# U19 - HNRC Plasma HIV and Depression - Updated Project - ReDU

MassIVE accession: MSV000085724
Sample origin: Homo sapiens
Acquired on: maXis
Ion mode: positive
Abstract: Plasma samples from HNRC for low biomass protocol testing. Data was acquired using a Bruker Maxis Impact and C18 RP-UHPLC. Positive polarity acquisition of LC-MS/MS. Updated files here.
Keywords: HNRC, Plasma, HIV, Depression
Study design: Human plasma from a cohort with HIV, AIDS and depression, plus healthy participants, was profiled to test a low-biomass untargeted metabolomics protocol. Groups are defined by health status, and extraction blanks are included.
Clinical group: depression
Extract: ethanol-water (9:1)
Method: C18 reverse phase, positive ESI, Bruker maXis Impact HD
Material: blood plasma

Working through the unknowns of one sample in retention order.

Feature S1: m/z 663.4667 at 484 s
MAJOR [above 25% of base peak]: 663.466 [C33H68NaO11+ precursor]. MINOR [below 5%]: 317.213 [C20H29O3+], 363.283.
ID: Tentative composition C33H68NaO11+. This ion alone may not settle the call.

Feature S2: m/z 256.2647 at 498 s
MAJOR [above 25% of base peak]: 256.265 [C16H34NO+ precursor]. MODERATE [5-25%]: 88.076 [C4H10NO+ (C12H24 lost)], 102.090. MINOR [below 5%]: 74.060 [C3H8NO+ (C13H26 lost)], 80.948, 95.085 [C7H11+ (C9H23NO lost)], 116.105, 133.102, 135.118, 158.153 [C9H20NO+ (C7H14 lost)], 214.218 [C13H28NO+ (C3H6 lost)].
ID: Tentatively Palmitamide, CCCCCCCCCCCCCCCC(N)=O or a related isomer (C16H33NO, [M+H]+). Class: Fatty Acyls.
Candidates for C16H33NO [M+H]+, with the chance of each: 0.47 Palmitamide, CCCCCCCCCCCCCCCC(N)=O; 0.05 N-methylpentadecanamide, CCCCCCCCCCCCCCC(=O)NC; 0.48 something else

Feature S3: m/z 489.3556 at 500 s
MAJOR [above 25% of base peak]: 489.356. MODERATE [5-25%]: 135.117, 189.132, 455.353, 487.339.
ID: Tentative composition C28H50NaO5+.

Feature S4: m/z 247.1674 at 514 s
MAJOR [above 25% of base peak]: 124.087 [C6H10N3+ (C6H9N3 lost)]. MODERATE [5-25%]: 121.101, 125.090, 133.103, 148.089, 152.988, 165.115. MINOR [below 5%]: 88.077, 116.968.
ID: Tentative composition C12H19N6+. The call may need more than this one scan.

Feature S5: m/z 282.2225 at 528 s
MAJOR [above 25% of base peak]: 134.097 [C9H12N+ (C11H16 lost)], 282.223 [C20H28N+ precursor]. MODERATE [5-25%]: 210.123, 211.135 [C15H17N+•]. MINOR [below 5%]: 105.069, 134.049, 135.098.
ID: Tentatively N-phenyl-4-(2,4,4-trimethylpentan-2-yl)aniline, CC(C)(C)CC(C)(C)c1ccc(Nc2ccccc2)cc1 (C20H27N, [M+H]+). Class: Benzene and substituted derivatives.
Candidates for C20H27N [M+H]+, with the chance of each: 0.57 N-phenyl-4-(2,4,4-trimethylpentan-2-yl)aniline, CC(C)(C)CC(C)(C)c1ccc(Nc2ccccc2)cc1; 0.10 DBDPA, CC(C)(C)c1ccc(Nc2ccc(C(C)(C)C)cc2)cc1; 0.06 4-(2-methylheptan-2-yl)-N-phenylaniline, CCCCCC(C)(C)c1ccc(Nc2ccccc2)cc1; 0.27 something else

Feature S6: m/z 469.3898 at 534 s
MAJOR [above 25% of base peak]: 85.028 [C4H5O2+], 95.085 [C7H11+], 109.102 [C8H13+], 133.102 [C10H13+], 135.118 [C10H15+], 149.131, 291.233, 415.359 [C28H47O2+ (3 H2O lost)], 416.361, 433.372. MODERATE [5-25%]: 121.103, 145.101 [C11H13+], 147.116, 397.348 [C28H45O+ (H8O4 lost)].
ID: Tentative composition C28H53O5+. A better scan would help confirm this.

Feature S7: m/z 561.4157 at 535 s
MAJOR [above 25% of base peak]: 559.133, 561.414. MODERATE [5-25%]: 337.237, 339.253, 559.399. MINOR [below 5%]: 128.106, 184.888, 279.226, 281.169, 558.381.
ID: Tentative composition C34H57O6+. A better scan would help confirm this.

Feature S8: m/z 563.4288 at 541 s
MAJOR [above 25% of base peak]: 339.251 [C18H36NaO4+], 563.426 [C32H60NaO6+ precursor]. MODERATE [5-25%]: 247.168 [C14H24NaO2+], 248.172, 340.256, 561.131, 561.410. MINOR [below 5%]: 109.103, 291.233, 337.237, 341.254, 560.129.
ID: Tentative composition C32H60NaO6+.

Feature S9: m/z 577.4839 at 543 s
MAJOR [above 25% of base peak]: 123.118 [C9H15+], 147.117 [C11H15+], 165.128 [C11H17O+], 245.227 [C18H29+], 577.484 [C36H65O5+ precursor]. MODERATE [5-25%]: 107.086 [C8H11+], 119.086 [C9H11+], 121.102 [C9H13+], 133.102 [C10H13+], 135.119, 139.111, 179.145, 279.231 [C18H31O2+], 559.477.
ID: Tentative composition C36H65O5+. A better scan would help confirm this.

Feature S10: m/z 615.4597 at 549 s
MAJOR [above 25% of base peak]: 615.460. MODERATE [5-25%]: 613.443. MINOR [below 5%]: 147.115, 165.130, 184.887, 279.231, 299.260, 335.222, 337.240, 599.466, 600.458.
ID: Likely formula C36H64O6 ([M+Na]+, ion C36H64NaO6+).

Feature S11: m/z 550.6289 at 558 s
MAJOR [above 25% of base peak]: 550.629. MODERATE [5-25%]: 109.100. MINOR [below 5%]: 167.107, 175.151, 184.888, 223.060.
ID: Tentative composition C38H80N+.

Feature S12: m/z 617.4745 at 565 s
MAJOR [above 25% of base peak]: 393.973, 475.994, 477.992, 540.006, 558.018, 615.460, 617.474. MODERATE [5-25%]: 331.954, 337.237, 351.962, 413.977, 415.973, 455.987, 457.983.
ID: Tentative composition C36H66NaO6+. A better scan would help confirm this. Some main peaks are unassigned, so the spectrum may be mixed.

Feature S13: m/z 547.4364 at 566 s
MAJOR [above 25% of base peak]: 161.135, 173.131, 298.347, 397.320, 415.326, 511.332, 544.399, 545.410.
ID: Tentative composition C34H59O5+. A better scan would help confirm this. Some main peaks are unassigned, so the spectrum may be mixed.

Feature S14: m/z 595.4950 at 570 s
MAJOR [above 25% of base peak]: 95.085 [C7H11+], 97.100 [C7H13+], 109.101 [C8H13+], 121.101 [C9H13+], 139.112 [C9H15O+], 149.132 [C11H17+], 203.130, 277.217 [C18H29O2+], 279.235, 391.358 [C26H47O2+], 405.375 [C27H49O2+ (C9H18O4 lost)], 435.347 [C27H47O4+ (C9H20O2 lost)], 559.473 [C36H63O4+ (2 H2O lost)], 577.485 [C36H65O5+ (H2O lost)].
ID: Likely formula C36H66O6 ([M+H]+, ion C36H67O6+).
Candidates for C36H66O6 [M+H]+, with the chance of each: 0.04 13,24-dioxohexatriacontanedioic acid, O=C(O)CCCCCCCCCCCC(=O)CCCCCCCCCCC(=O)CCCCCCCCCCCC(=O)O; 0.03 CCCCCCC(O)CC=CCCCCCCC(C(=O)O)C(=CCCCCCCCCO)CCCCCCCC(=O)O; 0.93 something else

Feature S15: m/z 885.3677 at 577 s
MAJOR [above 25% of base peak]: 119.085 [C9H11+], 689.243, 767.288, 768.295, 807.323 [C47H53O8P2+ (C6H6 lost)], 885.367 [C53H59O8P2+ precursor]. MODERATE [5-25%]: 120.091, 377.059, 571.166, 649.210, 650.216, 690.250, 769.293, 808.322.
ID: Tentatively CC(C)(c1ccccc1)c1ccc(OP2(=O)OCC3(CO2)COP(=O)(Oc2ccc(C(C)(C)c4ccccc4)cc2C(C)(C)c2ccccc2)OC3)c(C(C)(C)c2ccccc2)c1 (C53H58O8P2, [M+H]+).
Candidates for C53H58O8P2 [M+H]+, with the chance of each: 0.55 CC(C)(c1ccccc1)c1ccc(OP2(=O)OCC3(CO2)COP(=O)(Oc2ccc(C(C)(C)c4ccccc4)cc2C(C)(C)c2ccccc2)OC3)c(C(C)(C)c2ccccc2)c1; 0.45 something else
